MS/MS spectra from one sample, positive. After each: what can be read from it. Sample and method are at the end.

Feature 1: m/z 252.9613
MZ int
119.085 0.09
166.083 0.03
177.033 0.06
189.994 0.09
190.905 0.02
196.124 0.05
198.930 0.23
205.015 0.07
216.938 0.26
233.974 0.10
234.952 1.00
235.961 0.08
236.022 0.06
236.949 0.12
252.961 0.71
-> Reads as inorganic or metal-containing ion. Estimated probability 0.80. RT = 1.2 min

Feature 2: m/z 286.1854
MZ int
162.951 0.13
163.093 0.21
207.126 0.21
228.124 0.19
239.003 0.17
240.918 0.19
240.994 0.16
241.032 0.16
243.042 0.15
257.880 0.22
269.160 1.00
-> Ion formula C11H28NO7+; adduct and structure open. A better scan would help confirm this. RT = 1.2 min

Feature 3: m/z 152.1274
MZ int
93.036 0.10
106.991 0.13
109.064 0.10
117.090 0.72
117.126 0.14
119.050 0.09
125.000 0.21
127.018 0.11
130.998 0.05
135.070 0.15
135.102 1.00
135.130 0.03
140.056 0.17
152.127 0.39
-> C6H18NO3+; most likely C6H14O3 as [M+NH4]+. No structure assigned. A better scan would help confirm this. Estimated probability 0.92. RT = 1.2 min.
Ranked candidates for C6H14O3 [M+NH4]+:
1,1'-oxydi-2-propanol, CC(O)COCC(C)O 0.12
2-(2-Ethoxyethoxy)ethanol, CCOCCOCCO 0.09
none of these 0.79
Assigned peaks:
m/z 152.127 C6H18NO3+ precursor
m/z 135.102 C6H15O3+
m/z 117.090 C6H13O2+

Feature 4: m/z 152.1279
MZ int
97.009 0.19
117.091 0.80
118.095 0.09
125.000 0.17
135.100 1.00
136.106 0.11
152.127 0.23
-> Best ion formula, uncertain: C6H18NO3+. Estimated probability 0.64. RT = 1.3 min.
Assigned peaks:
m/z 152.127 C6H18NO3+ precursor
m/z 135.100 C6H15O3+
m/z 117.091 C6H13O2+

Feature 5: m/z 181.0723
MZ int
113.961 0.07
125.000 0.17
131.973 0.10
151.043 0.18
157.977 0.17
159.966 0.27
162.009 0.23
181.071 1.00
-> Ion formula C7H9N4O2+; adduct and structure open. A better scan would help confirm this. RT = 1.3 min

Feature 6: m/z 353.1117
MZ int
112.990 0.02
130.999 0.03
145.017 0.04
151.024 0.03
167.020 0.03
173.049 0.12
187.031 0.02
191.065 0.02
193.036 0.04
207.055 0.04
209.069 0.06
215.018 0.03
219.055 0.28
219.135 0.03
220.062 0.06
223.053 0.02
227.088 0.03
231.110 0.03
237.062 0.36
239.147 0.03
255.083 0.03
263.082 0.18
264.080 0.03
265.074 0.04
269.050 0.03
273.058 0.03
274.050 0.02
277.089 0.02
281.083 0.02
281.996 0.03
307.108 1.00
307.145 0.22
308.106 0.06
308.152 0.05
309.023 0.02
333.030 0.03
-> Best ion formula, uncertain: C19H17N2O5+. A better scan would help confirm this. Estimated probability 0.73. RT = 1.4 min.
Assigned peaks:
m/z 307.108 C18H15N2O3+
m/z 263.082 C16H11N2O2+
m/z 220.062 C11H10NO4+

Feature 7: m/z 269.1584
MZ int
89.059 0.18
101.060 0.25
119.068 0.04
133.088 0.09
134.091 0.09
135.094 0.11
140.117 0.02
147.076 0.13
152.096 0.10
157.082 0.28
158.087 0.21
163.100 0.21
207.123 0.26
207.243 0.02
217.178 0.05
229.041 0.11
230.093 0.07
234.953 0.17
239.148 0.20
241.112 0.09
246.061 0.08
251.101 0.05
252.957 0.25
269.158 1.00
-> Ion formula C11H25O7+; adduct and structure open. A better scan would help confirm this. RT = 1.4 min

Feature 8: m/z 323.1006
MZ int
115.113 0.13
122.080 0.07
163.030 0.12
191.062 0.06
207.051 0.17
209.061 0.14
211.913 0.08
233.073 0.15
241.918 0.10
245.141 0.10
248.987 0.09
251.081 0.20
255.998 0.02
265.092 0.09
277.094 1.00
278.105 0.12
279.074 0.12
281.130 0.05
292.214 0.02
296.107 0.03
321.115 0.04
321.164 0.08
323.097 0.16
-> Reads as metal adduct ion. Estimated probability 0.51. RT = 1.4 min

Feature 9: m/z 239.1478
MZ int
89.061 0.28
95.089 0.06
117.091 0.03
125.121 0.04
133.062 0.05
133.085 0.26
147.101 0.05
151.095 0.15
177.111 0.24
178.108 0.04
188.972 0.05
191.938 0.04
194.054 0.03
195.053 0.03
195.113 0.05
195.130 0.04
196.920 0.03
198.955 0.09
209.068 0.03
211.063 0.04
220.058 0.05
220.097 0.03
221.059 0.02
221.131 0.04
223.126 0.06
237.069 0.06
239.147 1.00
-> Likely pentaethylene glycol, OCCOCCOCCOCCOCCO (C10H22O6, [M+H]+). Likely class: Organooxygen compounds. A better scan would help confirm this. Estimated probability 0.83. RT = 1.5 min.
Ranked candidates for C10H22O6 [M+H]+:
pentaethylene glycol, OCCOCCOCCOCCOCCO 0.83
none of these 0.17
Assigned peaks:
m/z 239.147 C10H23O6+ precursor
m/z 177.111 C8H17O4+ (piece *CCOCCOCCOCCO)
m/z 151.095 C6H15O4+ (piece *OCCOCCOCCO)
m/z 147.101 C7H15O3+
m/z 133.085 C6H13O3+ (piece *CCOCCOCCO)
m/z 117.091 C6H13O2+
m/z 89.061 C4H9O2+ (piece *CCOCCO)

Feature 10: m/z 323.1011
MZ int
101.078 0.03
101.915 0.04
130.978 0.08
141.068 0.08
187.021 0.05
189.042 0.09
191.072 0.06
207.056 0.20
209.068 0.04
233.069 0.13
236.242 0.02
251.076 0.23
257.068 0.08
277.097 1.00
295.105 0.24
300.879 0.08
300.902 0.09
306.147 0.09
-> Best ion formula, uncertain: C18H15N2O4+. A better scan would help confirm this. Estimated probability 0.69. RT = 1.5 min.
Assigned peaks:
m/z 295.105 C17H15N2O3+
m/z 277.097 C17H13N2O2+
m/z 207.056 C13H7N2O+
m/z 191.072 C11H11O3+
m/z 141.068 C6H9N2O2+

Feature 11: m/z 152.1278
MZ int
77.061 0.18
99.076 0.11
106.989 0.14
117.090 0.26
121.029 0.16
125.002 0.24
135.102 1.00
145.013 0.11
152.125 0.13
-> C6H18NO3+; most likely C6H14O3 as [M+NH4]+. No structure assigned. A better scan would help confirm this. Estimated probability 0.91. RT = 1.6 min.
Ranked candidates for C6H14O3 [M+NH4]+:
1,1'-oxydi-2-propanol, CC(O)COCC(C)O 0.12
2-(2-Ethoxyethoxy)ethanol, CCOCCOCCO 0.09
none of these 0.79
Assigned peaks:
m/z 135.102 C6H15O3+
m/z 117.090 C6H13O2+
m/z 77.061 C3H9O2+

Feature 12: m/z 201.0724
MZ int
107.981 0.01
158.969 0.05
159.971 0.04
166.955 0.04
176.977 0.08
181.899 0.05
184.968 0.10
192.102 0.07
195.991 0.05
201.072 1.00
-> Reads as inorganic or metal-containing ion. A better scan would help confirm this. Estimated probability 0.76. RT = 1.6 min

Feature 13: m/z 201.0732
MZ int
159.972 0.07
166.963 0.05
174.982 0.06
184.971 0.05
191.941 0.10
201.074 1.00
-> Reads as inorganic or metal-containing ion. A better scan would help confirm this. Estimated probability 0.70. RT = 1.6 min

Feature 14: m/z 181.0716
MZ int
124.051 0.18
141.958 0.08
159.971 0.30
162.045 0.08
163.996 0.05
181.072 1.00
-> Ion formula C7H9N4O2+; adduct and structure open. A better scan would help confirm this. RT = 1.6 min

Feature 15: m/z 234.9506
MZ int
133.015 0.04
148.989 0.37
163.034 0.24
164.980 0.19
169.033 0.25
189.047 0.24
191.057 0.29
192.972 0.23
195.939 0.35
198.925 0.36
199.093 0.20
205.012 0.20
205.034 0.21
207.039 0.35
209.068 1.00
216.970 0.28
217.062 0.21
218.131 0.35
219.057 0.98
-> Reads as inorganic or metal-containing ion. A better scan would help confirm this. Estimated probability 0.59. RT = 1.7 min

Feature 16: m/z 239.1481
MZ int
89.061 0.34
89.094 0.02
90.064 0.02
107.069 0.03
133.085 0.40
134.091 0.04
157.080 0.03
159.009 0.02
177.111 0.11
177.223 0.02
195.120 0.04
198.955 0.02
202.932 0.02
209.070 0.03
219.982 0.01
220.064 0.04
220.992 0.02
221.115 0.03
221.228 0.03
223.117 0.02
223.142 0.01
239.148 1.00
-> Likely pentaethylene glycol, OCCOCCOCCOCCOCCO (C10H22O6, [M+H]+). Likely class: Organooxygen compounds. A better scan would help confirm this. Estimated probability 0.86. RT = 1.7 min.
Ranked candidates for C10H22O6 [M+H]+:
pentaethylene glycol, OCCOCCOCCOCCOCCO 0.86
none of these 0.14
Assigned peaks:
m/z 239.148 C10H23O6+ precursor
m/z 223.117 C9H19O6+
m/z 177.111 C8H17O4+ (piece *CCOCCOCCOCCO)
m/z 133.085 C6H13O3+ (piece *CCOCCOCCO)
m/z 107.069 C4H11O3+ (piece *OCCOCCO)
m/z 89.061 C4H9O2+ (piece *CCOCCO)

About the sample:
Organism: Homo sapiens
Acquired on: maXis
Preparation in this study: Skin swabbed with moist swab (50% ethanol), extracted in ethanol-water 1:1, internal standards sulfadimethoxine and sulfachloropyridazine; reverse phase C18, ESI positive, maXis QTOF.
Sample metadata: material: facial skin swab; clinical group: healthy; method: C18 reverse phase, ESI positive, maXis; extract: ethanol-water 1:1
Study: Shiseido skin samples
